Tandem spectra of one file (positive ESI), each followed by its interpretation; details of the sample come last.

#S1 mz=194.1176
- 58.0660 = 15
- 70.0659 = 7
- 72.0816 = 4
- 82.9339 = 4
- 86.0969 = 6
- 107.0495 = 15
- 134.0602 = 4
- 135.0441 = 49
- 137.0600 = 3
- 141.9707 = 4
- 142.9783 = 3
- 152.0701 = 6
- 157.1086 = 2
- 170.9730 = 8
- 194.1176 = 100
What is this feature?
Unassigned. Retention 1.4 min.

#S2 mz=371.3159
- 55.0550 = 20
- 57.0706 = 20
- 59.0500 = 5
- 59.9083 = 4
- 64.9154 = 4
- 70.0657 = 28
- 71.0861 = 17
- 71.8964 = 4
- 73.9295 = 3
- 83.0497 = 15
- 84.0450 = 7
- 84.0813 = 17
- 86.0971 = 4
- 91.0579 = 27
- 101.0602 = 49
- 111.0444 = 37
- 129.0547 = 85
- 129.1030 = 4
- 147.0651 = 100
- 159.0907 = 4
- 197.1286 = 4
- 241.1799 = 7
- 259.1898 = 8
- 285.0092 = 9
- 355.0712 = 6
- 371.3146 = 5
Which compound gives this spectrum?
No confident match or formula. Retention 1.4 min.

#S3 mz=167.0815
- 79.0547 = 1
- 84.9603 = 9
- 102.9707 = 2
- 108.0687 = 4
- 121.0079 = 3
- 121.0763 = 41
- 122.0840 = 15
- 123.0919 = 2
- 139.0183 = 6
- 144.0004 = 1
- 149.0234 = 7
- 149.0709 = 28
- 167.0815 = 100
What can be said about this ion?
No annotation. Retention 1.4 min.

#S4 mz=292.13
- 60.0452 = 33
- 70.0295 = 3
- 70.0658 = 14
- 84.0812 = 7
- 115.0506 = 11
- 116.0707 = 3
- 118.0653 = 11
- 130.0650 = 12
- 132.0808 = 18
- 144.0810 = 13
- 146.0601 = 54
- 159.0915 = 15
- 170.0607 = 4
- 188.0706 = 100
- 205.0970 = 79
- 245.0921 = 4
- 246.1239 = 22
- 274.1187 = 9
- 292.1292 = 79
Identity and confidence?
No annotation. Retention 1.4 min.

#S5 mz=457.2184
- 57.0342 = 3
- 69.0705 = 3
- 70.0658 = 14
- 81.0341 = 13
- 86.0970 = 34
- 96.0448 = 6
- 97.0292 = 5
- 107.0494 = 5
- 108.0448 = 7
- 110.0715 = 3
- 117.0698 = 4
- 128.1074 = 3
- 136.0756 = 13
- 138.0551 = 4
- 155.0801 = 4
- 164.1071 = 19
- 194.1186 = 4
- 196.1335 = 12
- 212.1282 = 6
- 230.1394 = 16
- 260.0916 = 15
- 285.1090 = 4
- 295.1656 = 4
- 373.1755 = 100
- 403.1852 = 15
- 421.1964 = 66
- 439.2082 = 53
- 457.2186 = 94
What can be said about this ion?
No annotation. Retention 1.4 min.

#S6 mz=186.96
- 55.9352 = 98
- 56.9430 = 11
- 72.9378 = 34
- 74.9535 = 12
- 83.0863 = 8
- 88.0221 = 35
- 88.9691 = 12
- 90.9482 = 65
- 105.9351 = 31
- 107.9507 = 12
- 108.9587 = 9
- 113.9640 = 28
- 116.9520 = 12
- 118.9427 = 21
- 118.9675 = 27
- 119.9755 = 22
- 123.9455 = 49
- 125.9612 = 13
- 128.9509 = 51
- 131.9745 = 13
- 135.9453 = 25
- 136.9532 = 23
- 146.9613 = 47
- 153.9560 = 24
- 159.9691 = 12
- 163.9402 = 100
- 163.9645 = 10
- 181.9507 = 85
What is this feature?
Reads as inorganic or metal-containing ion. Retention 1.4 min.

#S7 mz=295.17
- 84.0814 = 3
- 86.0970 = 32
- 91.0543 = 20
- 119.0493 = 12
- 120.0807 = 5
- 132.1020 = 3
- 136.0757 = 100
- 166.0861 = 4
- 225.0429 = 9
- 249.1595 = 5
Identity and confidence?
No annotation. Retention 1.5 min.

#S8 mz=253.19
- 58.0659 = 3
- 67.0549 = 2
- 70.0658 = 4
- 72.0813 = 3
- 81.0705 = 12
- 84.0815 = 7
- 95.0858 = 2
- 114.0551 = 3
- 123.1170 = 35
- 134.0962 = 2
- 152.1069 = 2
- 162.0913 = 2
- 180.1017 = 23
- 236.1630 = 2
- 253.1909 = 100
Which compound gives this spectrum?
Unassigned. Retention 1.5 min.

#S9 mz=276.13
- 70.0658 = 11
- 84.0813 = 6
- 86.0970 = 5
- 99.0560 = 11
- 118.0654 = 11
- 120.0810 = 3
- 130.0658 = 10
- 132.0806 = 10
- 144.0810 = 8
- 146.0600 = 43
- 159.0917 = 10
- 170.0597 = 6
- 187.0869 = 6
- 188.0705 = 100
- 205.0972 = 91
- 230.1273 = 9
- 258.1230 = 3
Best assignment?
No annotation. Retention 1.5 min.

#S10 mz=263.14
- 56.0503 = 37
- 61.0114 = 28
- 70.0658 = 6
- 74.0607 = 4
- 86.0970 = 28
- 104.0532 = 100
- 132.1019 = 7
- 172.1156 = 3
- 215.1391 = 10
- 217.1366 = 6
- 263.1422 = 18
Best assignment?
No annotation. Retention 1.5 min.

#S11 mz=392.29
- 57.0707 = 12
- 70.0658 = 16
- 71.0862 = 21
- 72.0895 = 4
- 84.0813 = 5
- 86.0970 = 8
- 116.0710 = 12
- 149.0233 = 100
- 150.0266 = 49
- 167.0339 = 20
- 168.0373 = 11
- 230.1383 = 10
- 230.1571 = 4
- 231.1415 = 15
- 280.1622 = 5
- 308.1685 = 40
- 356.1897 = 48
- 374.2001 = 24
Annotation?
Unknown. Retention 1.5 min.

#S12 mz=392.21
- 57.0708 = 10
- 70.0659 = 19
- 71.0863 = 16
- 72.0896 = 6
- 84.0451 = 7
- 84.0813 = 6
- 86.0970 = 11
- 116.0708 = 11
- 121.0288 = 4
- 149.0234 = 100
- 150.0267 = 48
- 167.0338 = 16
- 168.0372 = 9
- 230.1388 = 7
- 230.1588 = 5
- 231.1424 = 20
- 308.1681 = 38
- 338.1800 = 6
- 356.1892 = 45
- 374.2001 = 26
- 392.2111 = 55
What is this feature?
C17H31N2O8+; most likely C17H30N2O8 as [M+H]+. No structure assigned. Class: Carboxylic acids and derivatives. What was isolated is the M+1 isotope of that ion. Retention 1.5 min.

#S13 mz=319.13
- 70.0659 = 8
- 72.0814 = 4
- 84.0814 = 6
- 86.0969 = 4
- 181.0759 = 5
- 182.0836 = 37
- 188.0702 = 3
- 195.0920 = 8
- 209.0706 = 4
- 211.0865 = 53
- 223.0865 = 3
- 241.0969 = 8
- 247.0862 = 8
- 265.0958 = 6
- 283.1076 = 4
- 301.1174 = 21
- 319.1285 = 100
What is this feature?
Unassigned. Retention 1.6 min.

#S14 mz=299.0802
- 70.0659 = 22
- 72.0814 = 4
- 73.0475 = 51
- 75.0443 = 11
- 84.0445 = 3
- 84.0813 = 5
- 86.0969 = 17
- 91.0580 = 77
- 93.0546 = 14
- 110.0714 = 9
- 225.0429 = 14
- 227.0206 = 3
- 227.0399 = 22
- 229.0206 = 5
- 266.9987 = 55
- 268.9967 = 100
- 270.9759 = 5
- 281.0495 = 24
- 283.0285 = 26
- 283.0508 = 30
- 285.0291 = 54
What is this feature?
No confident match or formula. Retention 1.6 min.

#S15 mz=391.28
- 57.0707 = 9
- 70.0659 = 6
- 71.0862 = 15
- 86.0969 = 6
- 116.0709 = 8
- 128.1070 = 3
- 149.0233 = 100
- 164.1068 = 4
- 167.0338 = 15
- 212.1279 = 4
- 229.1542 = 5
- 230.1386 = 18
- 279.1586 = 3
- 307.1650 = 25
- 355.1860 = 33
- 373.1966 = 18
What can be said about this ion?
No annotation. Retention 1.6 min.

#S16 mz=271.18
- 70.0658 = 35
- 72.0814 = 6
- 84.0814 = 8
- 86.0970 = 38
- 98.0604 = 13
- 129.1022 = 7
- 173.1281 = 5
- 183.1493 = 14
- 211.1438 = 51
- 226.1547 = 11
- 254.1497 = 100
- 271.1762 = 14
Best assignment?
Not annotated. Retention 1.6 min.

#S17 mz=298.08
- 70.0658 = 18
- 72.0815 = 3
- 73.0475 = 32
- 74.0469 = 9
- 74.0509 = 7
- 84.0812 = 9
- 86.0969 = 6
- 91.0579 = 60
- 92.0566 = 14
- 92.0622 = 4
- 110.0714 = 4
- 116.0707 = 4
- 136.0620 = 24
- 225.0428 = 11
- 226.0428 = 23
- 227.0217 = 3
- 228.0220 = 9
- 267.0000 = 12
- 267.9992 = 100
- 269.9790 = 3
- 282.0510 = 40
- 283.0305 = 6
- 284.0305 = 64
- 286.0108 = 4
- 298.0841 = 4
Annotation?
Not annotated. Retention 1.6 min.

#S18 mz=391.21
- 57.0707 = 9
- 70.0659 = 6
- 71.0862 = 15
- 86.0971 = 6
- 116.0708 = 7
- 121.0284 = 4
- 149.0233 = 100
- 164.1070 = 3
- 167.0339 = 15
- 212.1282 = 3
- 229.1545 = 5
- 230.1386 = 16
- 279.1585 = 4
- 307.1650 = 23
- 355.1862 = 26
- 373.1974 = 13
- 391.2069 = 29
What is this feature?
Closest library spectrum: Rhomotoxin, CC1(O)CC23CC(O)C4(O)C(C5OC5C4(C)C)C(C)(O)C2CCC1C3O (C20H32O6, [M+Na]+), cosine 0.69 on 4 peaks; too weak to name it. Retention 1.6 min.

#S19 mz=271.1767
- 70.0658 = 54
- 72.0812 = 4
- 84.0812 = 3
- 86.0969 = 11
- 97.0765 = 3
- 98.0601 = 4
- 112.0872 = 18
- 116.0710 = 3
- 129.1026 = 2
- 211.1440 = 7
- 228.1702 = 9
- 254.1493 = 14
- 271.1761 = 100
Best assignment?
Unassigned. Retention 1.6 min.

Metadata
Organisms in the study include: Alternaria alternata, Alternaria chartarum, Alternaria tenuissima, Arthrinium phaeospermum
Mass spectrometer: Q Exactive Plus
Preparation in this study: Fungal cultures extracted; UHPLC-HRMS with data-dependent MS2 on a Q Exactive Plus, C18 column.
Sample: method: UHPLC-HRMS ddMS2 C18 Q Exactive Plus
Project: environmental fungi dataset 01
Tags: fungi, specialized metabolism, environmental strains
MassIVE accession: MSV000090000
